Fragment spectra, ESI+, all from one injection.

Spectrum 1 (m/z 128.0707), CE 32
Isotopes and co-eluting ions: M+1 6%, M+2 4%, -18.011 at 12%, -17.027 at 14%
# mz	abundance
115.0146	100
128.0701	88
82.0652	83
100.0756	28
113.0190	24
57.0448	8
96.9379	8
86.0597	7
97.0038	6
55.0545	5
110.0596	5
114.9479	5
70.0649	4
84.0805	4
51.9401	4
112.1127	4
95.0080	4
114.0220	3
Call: The ion is C6H10NO2+. It comes off at 9.7 min.

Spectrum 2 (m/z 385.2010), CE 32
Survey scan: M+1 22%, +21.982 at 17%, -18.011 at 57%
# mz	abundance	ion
367.1867	100
349.1793	57	C23H25O3+ (loss of 2 H2O)
339.1950	48	C22H27O3+ (loss of CH2O2)
85.0650	36	C5H9O+
321.1861	35	C22H25O2+ (loss of CH2O2 + H2O)
283.1357	34
237.1282	27	C17H17O+ (loss of C6H12O4)
271.1317	23
89.0595	22
93.0690	20	C7H9+
81.0698	19	C6H9+
197.0972	19	C14H13O+ (loss of C9H16O4)
211.1135	18
302.7919	17
265.1197	16
129.0713	16
243.1027	14	C15H15O3+ (loss of C8H14O2)
193.1018	14	C15H13+ (loss of C8H16O5)
71.0508	12
Call: Best ion formula, uncertain: C23H29O5+. It comes off at 9.6 min.
Chance of each structure: 11% CC12CCC(=O)C=C1CCC1C2CC(=O)C2(C)C(C3=CC(=O)OC3)CCC12O as [M+H]+ | 5% CC12CCC(=O)C=C1CC1C(=O)OC23CCC2(C)C(CCC24CCC(=O)O4)C13 as [M+H]+ | 5% CC12CCC3C(CCC4(O)CC(=O)CCC34C=O)C1(O)CCC2C1=CC(=O)OC1 as [M+H-H2O]+ | 79% not listed

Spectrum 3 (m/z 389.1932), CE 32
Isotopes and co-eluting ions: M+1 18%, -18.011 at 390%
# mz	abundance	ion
389.1932	100	C20H30NaO6+ precursor
371.1833	6	C20H28NaO5+ (loss of H2O)
301.1397	1
Call: Likely formula C20H30O6 ([M+Na]+, ion C20H30NaO6+). It comes off at 9.7 min.

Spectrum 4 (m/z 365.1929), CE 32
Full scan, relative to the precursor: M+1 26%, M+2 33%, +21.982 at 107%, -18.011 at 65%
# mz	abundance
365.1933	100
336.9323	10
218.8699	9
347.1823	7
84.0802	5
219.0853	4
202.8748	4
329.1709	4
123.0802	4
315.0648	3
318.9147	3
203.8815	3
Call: Best ion formula, uncertain: C16H33N2O3S2+. A better scan would help confirm this. It comes off at 9.7 min.

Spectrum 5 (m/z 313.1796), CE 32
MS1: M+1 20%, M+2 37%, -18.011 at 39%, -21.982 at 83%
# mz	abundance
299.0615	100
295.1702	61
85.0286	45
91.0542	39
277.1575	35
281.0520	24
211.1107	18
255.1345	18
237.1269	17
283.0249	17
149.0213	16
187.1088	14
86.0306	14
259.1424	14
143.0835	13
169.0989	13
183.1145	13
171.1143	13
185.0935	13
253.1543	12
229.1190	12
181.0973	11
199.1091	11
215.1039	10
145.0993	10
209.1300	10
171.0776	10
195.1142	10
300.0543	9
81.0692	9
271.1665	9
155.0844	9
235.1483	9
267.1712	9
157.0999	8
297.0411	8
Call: Precursor loses H2O to 295.1702, 2 H2O to 277.1575. By mass alone: 91.0542 C7H7+, 85.0286 C4H5O2+. Commonly read as 91.0542 (benzyl or tropylium), though other structures fit. It comes off at 9.6 min.

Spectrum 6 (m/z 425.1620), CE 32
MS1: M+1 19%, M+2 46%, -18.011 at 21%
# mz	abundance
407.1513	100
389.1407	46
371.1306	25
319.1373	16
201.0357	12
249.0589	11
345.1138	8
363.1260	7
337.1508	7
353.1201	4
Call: Precursor loses H2O to 407.1513, 2 H2O to 389.1407, 3 H2O to 371.1306. It comes off at 9.6 min.

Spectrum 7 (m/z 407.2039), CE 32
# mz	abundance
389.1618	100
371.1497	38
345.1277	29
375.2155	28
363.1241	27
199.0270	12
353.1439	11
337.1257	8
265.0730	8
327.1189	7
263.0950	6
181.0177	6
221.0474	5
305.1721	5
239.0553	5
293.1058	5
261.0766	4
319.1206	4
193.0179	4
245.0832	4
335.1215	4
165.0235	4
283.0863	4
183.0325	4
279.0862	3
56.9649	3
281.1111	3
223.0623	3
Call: Best ion formula, uncertain: C20H32NaO7+. Another ion of the same compound would help confirm this. The spectrum may be mixed. It comes off at 9.7 min.

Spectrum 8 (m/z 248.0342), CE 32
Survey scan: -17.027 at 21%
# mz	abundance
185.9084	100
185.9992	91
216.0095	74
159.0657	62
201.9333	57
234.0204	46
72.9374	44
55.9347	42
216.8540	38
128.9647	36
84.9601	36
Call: Reads as inorganic or metal-containing ion. It comes off at 9.7 min.

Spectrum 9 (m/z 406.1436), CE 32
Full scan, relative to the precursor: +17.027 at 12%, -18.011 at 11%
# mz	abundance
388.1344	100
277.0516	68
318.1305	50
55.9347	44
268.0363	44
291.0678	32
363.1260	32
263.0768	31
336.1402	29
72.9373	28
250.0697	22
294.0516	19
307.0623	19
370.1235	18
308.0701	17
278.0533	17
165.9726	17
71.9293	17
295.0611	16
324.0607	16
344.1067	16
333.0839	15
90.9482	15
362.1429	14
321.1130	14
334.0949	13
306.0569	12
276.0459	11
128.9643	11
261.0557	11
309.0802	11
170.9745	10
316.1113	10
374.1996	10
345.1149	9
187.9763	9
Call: Precursor loses H2O to 388.1344, 2 H2O to 370.1235. It comes off at 9.6 min.

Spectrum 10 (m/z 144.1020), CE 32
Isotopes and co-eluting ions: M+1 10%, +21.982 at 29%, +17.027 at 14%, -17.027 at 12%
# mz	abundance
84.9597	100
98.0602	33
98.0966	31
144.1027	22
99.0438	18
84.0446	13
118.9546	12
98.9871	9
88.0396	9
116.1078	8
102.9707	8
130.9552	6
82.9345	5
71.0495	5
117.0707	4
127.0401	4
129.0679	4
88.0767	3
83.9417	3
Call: The ion is C7H14NO2+. It comes off at 9.7 min.

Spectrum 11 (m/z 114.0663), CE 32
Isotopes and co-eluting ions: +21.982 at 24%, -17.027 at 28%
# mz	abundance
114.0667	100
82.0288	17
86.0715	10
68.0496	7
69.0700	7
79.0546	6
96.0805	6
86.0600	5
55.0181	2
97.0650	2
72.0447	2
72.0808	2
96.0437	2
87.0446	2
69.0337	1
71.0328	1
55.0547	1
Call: The ion is C4H8N3O+. It comes off at 9.7 min.

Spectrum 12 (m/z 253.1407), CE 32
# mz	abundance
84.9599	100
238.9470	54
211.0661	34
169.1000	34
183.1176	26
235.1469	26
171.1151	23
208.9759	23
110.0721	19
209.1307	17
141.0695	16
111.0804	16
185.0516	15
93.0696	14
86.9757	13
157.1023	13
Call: Reads as inorganic or metal-containing ion. A better scan would help confirm this. The spectrum may be mixed. It comes off at 9.7 min.

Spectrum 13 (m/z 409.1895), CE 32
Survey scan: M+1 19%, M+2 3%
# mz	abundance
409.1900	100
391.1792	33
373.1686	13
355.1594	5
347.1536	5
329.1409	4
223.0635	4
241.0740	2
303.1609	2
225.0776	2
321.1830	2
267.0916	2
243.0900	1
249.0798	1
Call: Reads as metal adduct ion. It comes off at 9.6 min.

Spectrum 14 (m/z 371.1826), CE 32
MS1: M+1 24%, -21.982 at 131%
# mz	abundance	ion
371.1836	100	C20H28NaO5+ precursor
301.1416	2	C16H22NaO4+ (loss of C4H6O)
195.1359	1	C10H20NaO2+ (loss of C10H8O3)
92.7901	1
92.8019	1
Call: Best ion formula, uncertain: C20H28NaO5+. A better scan would help confirm this. It comes off at 9.7 min.

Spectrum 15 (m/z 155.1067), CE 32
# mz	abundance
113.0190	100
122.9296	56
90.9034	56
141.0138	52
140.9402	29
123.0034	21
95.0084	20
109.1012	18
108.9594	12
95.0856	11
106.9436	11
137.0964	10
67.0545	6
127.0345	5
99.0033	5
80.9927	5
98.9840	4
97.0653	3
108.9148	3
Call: The ion is C9H15O2+. Possibly formed in the source. Much of the strong signal is not assigned to this ion. The spectrum may be mixed. It comes off at 9.7 min.

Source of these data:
Species: Homo sapiens
MS platform: Thermo Q Exactive HF-X Orbitrap
Study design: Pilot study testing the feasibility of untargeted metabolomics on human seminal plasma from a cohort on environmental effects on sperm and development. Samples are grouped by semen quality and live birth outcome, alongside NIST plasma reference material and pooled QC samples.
Sample metadata: clinical group: normal semen quality; birth outcome: Live birth; material: seminal plasma; seminal quality: NSQ
Dataset: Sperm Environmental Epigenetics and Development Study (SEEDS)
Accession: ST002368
